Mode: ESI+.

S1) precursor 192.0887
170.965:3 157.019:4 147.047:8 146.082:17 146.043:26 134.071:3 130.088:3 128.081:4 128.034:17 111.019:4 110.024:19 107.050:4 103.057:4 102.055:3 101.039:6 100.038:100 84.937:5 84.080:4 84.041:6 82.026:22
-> Fragments with one fitting formula: 146.082 C6H12NO3+. Tentative formulas, best first: C7H14NO5+, score 0.43. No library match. RT 148 s.

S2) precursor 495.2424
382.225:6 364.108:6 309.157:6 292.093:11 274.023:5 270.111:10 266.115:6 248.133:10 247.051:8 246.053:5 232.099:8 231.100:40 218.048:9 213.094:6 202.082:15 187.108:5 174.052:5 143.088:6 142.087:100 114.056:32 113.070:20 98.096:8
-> Best ion formula, uncertain: C18H35N6O10+. This ion alone may not settle the call. Estimated probability 0.86. RT 147 s.
Assigned peaks: 309.157 C13H25O8+; 292.093 C8H14N5O7+; 270.111 C11H16N3O5+; 266.115 C12H16N3O4+; 246.053 C11H8N3O4+; 232.099 C13H14NO3+; 187.108 C8H15N2O3+; 174.052 C5H8N3O4+; 142.087 C7H12NO2+; 114.056 C5H8NO2+; 98.096 C6H12N+

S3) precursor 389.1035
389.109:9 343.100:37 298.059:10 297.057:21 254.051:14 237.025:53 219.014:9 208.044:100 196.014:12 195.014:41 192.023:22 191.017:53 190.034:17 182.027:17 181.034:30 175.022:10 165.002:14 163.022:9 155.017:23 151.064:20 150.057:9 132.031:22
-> Reads as calcium adduct ion (CaC11H27NO9S+). Estimated probability 0.53. RT 147 s.

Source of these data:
Acquired on: maXis
Run type: standard
Material: synthetic conjugated bile acid mixture (bile acids CA, CDCA, DCA, HDCA, UDCA, muricholic acids with amino acids)
Method: maXis Q-ToF LC-MS/MS
Title: Synthetic Conjugated Bile Acid Mixtures qtof
Keywords: bile acids, synthesis, standards
